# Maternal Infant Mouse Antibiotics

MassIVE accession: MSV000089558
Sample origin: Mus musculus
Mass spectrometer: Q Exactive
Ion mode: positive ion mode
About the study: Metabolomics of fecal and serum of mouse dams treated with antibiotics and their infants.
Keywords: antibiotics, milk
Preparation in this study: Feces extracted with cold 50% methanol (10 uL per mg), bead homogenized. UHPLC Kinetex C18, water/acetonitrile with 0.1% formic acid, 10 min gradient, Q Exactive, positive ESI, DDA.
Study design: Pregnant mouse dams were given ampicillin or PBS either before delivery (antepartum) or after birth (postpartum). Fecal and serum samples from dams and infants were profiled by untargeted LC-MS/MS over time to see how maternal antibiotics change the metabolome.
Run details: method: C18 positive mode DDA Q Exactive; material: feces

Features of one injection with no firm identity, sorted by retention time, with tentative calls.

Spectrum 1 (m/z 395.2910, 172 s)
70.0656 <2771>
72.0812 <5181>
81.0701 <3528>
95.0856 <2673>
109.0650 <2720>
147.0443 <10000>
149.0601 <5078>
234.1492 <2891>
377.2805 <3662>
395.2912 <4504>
Ion formula probably C22H39N2O4+.
Annotated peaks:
70.0656 C4H8N+
72.0812 C4H10N+
81.0701 C6H9+
95.0856 C7H11+
109.0650 C7H9O+
147.0443 C9H7O2+
149.0601 C9H9O2+
234.1492 C14H20NO2+ (loss of C8H19NO2)
377.2805 C22H37N2O3+ (loss of H2O)
395.2912 precursor

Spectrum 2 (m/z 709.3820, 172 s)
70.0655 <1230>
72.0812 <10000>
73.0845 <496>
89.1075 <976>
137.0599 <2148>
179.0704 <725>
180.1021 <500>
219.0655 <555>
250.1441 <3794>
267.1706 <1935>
By mass alone: 137.0599 C8H9O2+, 89.1075 C4H13N2+, 72.0812 C4H10N+, 70.0655 C4H8N+.

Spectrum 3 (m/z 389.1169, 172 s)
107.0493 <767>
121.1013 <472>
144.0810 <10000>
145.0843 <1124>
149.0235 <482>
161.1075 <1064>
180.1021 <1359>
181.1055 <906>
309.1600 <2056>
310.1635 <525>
C19H21N2O5S+; most likely C19H20N2O5S as [M+H]+. No structure assigned.
Annotated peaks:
107.0493 C7H7O+
144.0810 C10H10N+
149.0235 C8H5O3+
161.1075 C10H13N2+
180.1021 C10H14NO2+
181.1055 C11H17S+
309.1600 C19H21N2O2+ (loss of SO3)
Ranked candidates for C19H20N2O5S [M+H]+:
O=C(CCc1ccc(OS(=O)(=O)O)cc1)NCCc1c[nH]c2ccccc12 (in silico) (0.22)
other (0.78)

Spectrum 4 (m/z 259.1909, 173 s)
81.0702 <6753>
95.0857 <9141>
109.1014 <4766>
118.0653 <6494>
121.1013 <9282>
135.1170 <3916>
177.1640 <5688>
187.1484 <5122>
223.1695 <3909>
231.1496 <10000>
Neutral losses: 2 H2O to 223.1695. By mass alone: 118.0653 C8H8N+, 109.1014 C8H13+, 95.0857 C7H11+, 81.0702 C6H9+.

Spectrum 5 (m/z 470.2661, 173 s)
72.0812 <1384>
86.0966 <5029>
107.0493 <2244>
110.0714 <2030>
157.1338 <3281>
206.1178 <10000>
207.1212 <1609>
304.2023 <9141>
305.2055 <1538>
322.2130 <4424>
Ion formula probably C26H36N3O5+.
Annotated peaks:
72.0812 C4H10N+
86.0966 C5H12N+
107.0493 C7H7O+
110.0714 C5H8N3+
157.1338 C8H17N2O+
206.1178 C12H16NO2+
304.2023 C17H26N3O2+ (loss of C9H10O3)
322.2130 C17H28N3O3+ (loss of C9H8O2)
Ranked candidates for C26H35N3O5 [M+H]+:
O=CNCCCCN(CCCNC(=O)CCc1ccc(O)cc1)C(=O)CCc1ccc(O)cc1 (in silico) (0.13)
other (0.87)

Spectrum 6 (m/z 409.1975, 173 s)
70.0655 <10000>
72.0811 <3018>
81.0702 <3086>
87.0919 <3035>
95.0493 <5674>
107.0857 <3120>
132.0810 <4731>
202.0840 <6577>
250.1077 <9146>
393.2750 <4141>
Ranked ion formulas (unconfirmed): C20H29N2O7+ 0.52. The first would be C20H28N2O7 as [M+H]+. If C20H29N2O7+: fragment formulas: 250.1077 C13H16NO4+, 132.0810 C9H10N+, 107.0857 C8H11+, 95.0493 C6H7O+, 87.0919 C4H11N2+, 81.0702 C6H9+, 72.0811 C4H10N+, 70.0655 C4H8N+.

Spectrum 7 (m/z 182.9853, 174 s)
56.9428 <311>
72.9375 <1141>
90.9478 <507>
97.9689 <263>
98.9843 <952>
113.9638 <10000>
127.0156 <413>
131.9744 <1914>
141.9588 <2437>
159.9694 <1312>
Reads as inorganic or metal-containing ion.

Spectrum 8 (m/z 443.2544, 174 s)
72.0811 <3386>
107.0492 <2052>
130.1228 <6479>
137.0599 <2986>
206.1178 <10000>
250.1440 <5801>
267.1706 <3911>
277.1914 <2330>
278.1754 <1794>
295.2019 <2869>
C25H35N2O5+; most likely C25H34N2O5 as [M+H]+. No structure assigned.
Annotated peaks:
72.0811 C4H10N+
107.0492 C7H7O+
130.1228 C7H16NO+
137.0599 C8H9O2+
206.1178 C12H16NO2+
250.1440 C14H20NO3+ (loss of C11H15NO2)
267.1706 C14H23N2O3+ (loss of C11H12O2)
277.1914 C16H25N2O2+ (loss of C9H10O3)
278.1754 C16H24NO3+ (loss of C9H11NO2)
295.2019 C16H27N2O3+ (loss of C9H8O2)
Ranked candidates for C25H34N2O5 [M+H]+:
O=C(CCc1ccc(O)cc1)NCCCN(CCCCO)C(=O)CCc1ccc(O)cc1 (in silico) (0.18)
other (0.82)

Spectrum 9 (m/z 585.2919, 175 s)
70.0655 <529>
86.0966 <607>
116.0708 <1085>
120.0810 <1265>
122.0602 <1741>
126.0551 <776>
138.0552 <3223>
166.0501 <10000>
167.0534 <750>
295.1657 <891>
Ion formula probably C30H41N4O8+. Another ion of the same compound would help confirm this.
Annotated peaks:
70.0655 C4H8N+
86.0966 C5H12N+
116.0708 C5H10NO2+
120.0810 C8H10N+
122.0602 C7H8NO+
126.0551 C6H8NO2+
138.0552 C7H8NO2+
166.0501 C8H8NO3+
295.1657 C15H23N2O4+

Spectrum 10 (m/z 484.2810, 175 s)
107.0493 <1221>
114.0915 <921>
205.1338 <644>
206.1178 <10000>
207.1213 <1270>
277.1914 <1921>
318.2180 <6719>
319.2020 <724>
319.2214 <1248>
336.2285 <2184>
[M+H]+ of C27H37N3O5; best candidate, uncertain: CC(=O)NCCCCN(CCCNC(=O)CCc1ccc(O)cc1)C(=O)CCc1ccc(O)cc1. Likely class: Phenols.
Annotated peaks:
107.0493 C7H7O+
114.0915 C6H12NO+
205.1338 C12H17N2O+
206.1178 C12H16NO2+
277.1914 C16H25N2O2+
318.2180 C18H28N3O2+ (loss of C9H10O3)
319.2020 C18H27N2O3+ (loss of C9H11NO2)
336.2285 C18H30N3O3+ (loss of C9H8O2)
Ranked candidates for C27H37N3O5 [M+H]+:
CC(=O)NCCCCN(CCCNC(=O)CCc1ccc(O)cc1)C(=O)CCc1ccc(O)cc1 (0.66)
other (0.34)

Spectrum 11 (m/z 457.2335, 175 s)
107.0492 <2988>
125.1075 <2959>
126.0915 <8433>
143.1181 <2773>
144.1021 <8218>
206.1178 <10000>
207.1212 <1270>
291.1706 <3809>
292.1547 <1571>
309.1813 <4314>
Ion formula probably C25H33N2O6+.
Annotated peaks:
107.0492 C7H7O+
125.1075 C7H13N2+
126.0915 C7H12NO+
143.1181 C7H15N2O+
144.1021 C7H14NO2+
206.1178 C12H16NO2+
291.1706 C16H23N2O3+ (loss of C9H10O3)
292.1547 C16H22NO4+ (loss of C9H11NO2)
309.1813 C16H25N2O4+ (loss of C9H8O2)
Ranked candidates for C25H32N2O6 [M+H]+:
O=C(O)CCCN(CCCNC(=O)CCc1ccc(O)cc1)C(=O)CCc1ccc(O)cc1 (in silico) (0.12)
other (0.88)

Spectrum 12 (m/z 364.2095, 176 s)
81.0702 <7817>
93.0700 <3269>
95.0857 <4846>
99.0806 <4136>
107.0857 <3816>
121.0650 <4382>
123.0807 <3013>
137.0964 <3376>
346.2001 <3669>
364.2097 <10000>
C18H31NNaO5+; most likely C18H31NO5 as [M+Na]+. No structure assigned. A better scan would help confirm this.
Annotated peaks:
81.0702 C6H9+
93.0700 C7H9+
95.0857 C7H11+
99.0806 C6H11O+
107.0857 C8H11+
121.0650 C8H9O+
123.0807 C8H11O+
137.0964 C9H13O+
346.2001 C18H29NNaO4+ (loss of H2O)
364.2097 precursor

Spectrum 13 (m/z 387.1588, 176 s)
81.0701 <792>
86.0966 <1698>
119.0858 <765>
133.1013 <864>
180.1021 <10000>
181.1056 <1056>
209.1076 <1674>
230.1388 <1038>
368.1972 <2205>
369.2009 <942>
By mass alone: 133.1013 C10H13+, 119.0858 C9H11+, 86.0966 C5H12N+, 81.0701 C6H9+. Ranked ion formulas (unconfirmed): C20H24ClN4O2+ 0.30; C17H27N2O6S+ 0.26.

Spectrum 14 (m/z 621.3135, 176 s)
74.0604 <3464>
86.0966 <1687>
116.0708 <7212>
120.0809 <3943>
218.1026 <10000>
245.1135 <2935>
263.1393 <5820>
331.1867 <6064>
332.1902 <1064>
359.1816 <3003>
C30H45N4O10+; most likely C30H44N4O10 as [M+H]+. No structure assigned.
Annotated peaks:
74.0604 C3H8NO+
86.0966 C5H12N+
116.0708 C5H10NO2+
120.0809 C8H10N+
218.1026 C9H16NO5+
245.1135 C10H17N2O5+
263.1393 C14H19N2O3+
331.1867 C15H27N2O6+
359.1816 C16H27N2O7+

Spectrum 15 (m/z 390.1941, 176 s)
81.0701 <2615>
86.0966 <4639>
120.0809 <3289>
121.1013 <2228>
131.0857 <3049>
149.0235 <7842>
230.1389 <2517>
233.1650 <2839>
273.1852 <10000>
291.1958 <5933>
By mass alone: 131.0857 C10H11+, 120.0809 C8H10N+, 86.0966 C5H12N+, 81.0701 C6H9+.

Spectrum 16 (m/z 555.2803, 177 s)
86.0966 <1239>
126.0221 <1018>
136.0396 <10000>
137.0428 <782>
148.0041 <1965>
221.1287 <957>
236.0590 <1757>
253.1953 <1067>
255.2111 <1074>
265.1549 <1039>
Ion formula probably C26H45NNaO8S+. The selected precursor is its M+1 isotope peak.

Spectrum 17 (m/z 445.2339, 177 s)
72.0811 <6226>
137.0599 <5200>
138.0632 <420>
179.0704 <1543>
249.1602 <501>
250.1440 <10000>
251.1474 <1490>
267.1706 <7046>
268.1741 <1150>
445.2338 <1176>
[M+H]+ of C24H32N2O6; best candidate, uncertain: JBIR-94, COc1cc(CCC(=O)NCCCCNC(=O)CCc2ccc(O)c(OC)c2)ccc1O. Likely class: Phenols.
Annotated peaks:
72.0811 C4H10N+
137.0599 C8H9O2+
179.0704 C10H11O3+
249.1602 C14H21N2O2+ (loss of C10H12O4)
250.1440 C14H20NO3+ (loss of C10H13NO3)
267.1706 C14H23N2O3+ (loss of C10H10O3)
445.2338 precursor
Ranked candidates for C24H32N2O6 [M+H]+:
JBIR-94, COc1cc(CCC(=O)NCCCCNC(=O)CCc2ccc(O)c(OC)c2)ccc1O (0.70)
other (0.30)

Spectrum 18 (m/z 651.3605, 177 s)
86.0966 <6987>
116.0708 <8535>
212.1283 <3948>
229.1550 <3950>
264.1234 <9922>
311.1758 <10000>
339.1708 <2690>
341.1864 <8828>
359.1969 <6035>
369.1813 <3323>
Ion formula probably C32H51N4O10+.
Annotated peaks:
86.0966 C5H12N+
116.0708 C5H10NO2+
212.1283 C11H18NO3+
229.1550 C11H21N2O3+
264.1234 C14H18NO4+
311.1758 C19H23N2O2+
339.1708 C20H23N2O3+
341.1864 C20H25N2O3+
359.1969 C20H27N2O4+
369.1813 C21H25N2O4+

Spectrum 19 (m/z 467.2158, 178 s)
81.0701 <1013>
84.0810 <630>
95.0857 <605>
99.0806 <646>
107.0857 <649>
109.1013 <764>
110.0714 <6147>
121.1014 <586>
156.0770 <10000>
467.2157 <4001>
Composition C24H32N2NaO6+; not identified further. Another ion of the same compound would help confirm this.

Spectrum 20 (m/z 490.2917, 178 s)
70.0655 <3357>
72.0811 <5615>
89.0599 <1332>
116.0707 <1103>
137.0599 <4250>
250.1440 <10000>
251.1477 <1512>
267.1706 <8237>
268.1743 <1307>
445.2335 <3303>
Ion formula probably C26H40N3O6+.
Annotated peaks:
70.0655 C4H8N+
72.0811 C4H10N+
116.0707 C5H10NO2+
137.0599 C8H9O2+
250.1440 C14H20NO3+
267.1706 C14H23N2O3+
445.2335 C24H33N2O6+ (loss of C2H7N)

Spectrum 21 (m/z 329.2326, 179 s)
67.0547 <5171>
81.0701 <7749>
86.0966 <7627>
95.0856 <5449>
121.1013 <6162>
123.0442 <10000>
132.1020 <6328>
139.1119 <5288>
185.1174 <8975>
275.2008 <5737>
Neutral losses: 3 H2O to 275.2008. By mass alone: 139.1119 C9H15O+, 123.0442 C7H7O2+, 95.0856 C7H11+, 86.0966 C5H12N+, 81.0701 C6H9+, 67.0547 C5H7+.

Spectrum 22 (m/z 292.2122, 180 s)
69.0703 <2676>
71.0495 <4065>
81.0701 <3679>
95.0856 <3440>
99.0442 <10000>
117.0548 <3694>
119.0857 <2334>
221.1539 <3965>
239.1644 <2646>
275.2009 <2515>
A weak lead: FA 14:1;O3, C14H26O5, [M+NH4]+.
Annotated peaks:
69.0703 C5H9+
71.0495 C4H7O+
81.0701 C6H9+
95.0856 C7H11+ (loss of C7H19NO5)
99.0442 C5H7O2+ (loss of C9H23NO3)
117.0548 C5H9O3+ (loss of C9H21NO2)
119.0857 C9H11+ (loss of C5H19NO5)
221.1539 C14H21O2+ (loss of H9NO3)
239.1644 C14H23O3+ (loss of 2 H2O + NH3)

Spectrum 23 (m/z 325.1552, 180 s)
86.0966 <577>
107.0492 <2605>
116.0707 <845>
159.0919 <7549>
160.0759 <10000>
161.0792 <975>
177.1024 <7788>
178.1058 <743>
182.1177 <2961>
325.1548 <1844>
[M+H]+ of C19H20N2O3; best candidate, uncertain: O=C(CCc1ccc(O)cc1)NCCc1c[nH]c2ccc(O)cc12. Likely class: Indoles and derivatives.
Annotated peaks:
86.0966 C5H12N+
107.0492 C7H7O+
116.0707 C5H10NO2+
159.0919 C10H11N2+ (loss of C9H10O3)
160.0759 C10H10NO+ (loss of C9H11NO2)
177.1024 C10H13N2O+ (loss of C9H8O2)
182.1177 C10H16NO2+ (loss of C9H5NO)
325.1548 precursor
Ranked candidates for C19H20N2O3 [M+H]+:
O=C(CCc1ccc(O)cc1)NCCc1c[nH]c2ccc(O)cc12 (0.55)
other (0.45)

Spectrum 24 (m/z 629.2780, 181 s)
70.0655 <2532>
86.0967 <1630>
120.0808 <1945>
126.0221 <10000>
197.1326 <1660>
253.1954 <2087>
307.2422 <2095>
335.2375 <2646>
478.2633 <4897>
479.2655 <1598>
C26H49N2O11S2+; most likely C26H45NO11S2 as [M+NH4]+. No structure assigned. Likely class: Steroids and steroid derivatives.
Annotated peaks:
70.0655 C4H8N+
86.0967 C5H12N+
120.0808 C8H10N+
126.0221 C2H8NO3S+
197.1326 C15H17+
253.1954 C19H25+

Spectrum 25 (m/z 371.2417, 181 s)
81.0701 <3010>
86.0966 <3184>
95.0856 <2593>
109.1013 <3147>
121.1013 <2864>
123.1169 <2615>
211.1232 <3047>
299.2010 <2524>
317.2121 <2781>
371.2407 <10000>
By mass alone: 123.1169 C9H15+, 109.1013 C8H13+, 95.0856 C7H11+, 86.0966 C5H12N+, 81.0701 C6H9+.

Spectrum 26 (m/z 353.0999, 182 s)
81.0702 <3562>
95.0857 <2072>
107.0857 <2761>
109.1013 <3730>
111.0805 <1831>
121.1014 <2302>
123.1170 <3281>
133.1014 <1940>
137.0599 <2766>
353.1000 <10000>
Ranked ion formulas (unconfirmed): C13H22O9P+ 0.64; C18H18NaO6+ 0.23. If C13H22O9P+: fragment formulas: 137.0599 C8H9O2+, 133.1014 C10H13+, 123.1170 C9H15+, 111.0805 C7H11O+, 109.1013 C8H13+, 107.0857 C8H11+, 95.0857 C7H11+, 81.0702 C6H9+.

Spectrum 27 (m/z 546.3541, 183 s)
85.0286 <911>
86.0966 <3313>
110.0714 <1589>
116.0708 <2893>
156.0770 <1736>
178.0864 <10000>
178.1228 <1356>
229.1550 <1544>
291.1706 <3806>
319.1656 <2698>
By mass alone: 156.0770 C6H10N3O2+, 116.0708 C5H10NO2+, 110.0714 C5H8N3+, 86.0966 C5H12N+, 85.0286 C4H5O2+. Ranked ion formulas (unconfirmed): C30H48N3O6+ 0.47.

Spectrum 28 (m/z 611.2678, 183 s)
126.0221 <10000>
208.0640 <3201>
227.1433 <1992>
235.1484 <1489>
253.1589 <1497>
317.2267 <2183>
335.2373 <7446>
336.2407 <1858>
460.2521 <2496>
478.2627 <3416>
C26H47N2O10S2+; most likely C26H43NO10S2 as [M+NH4]+. No structure assigned.
Annotated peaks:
126.0221 C2H8NO3S+
208.0640 C7H14NO4S+
227.1433 C16H19O+
Ranked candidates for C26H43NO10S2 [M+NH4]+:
CC(CCC(=O)NCCS(=O)(=O)O)C1CCC2C3C(O)C=C4CC(OS(=O)(=O)O)CCC4(C)C3CC(O)C12C (0.14)
CC(CCC(=O)NCCS(=O)(=O)O)C1CCC2C3C(OS(=O)(=O)O)CC4CC(=O)CCC4(C)C3CC(O)C12C (in silico) (0.06)
CC(CCC(=O)NCCS(=O)(=O)O)C1CCC2C3C(O)CC4CC(=O)CCC4(C)C3CC(OS(=O)(=O)O)C12C (in silico) (0.03)
other (0.77)

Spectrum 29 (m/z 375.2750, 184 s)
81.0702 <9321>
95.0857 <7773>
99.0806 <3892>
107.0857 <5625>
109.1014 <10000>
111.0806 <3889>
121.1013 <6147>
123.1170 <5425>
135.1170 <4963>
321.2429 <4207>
Neutral losses: 3 H2O to 321.2429. By mass alone: 135.1170 C10H15+, 123.1170 C9H15+, 111.0806 C7H11O+, 109.1014 C8H13+, 107.0857 C8H11+, 99.0806 C6H11O+, 95.0857 C7H11+, 81.0702 C6H9+.

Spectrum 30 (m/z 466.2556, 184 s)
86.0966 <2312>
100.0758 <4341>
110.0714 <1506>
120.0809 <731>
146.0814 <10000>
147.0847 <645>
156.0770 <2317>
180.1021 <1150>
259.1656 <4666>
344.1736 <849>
By mass alone: 156.0770 C6H10N3O2+, 146.0814 C6H12NO3+, 120.0809 C8H10N+, 110.0714 C5H8N3+, 100.0758 C5H10NO+, 86.0966 C5H12N+. Ranked ion formulas (unconfirmed): C23H36N3O7+ 0.40.
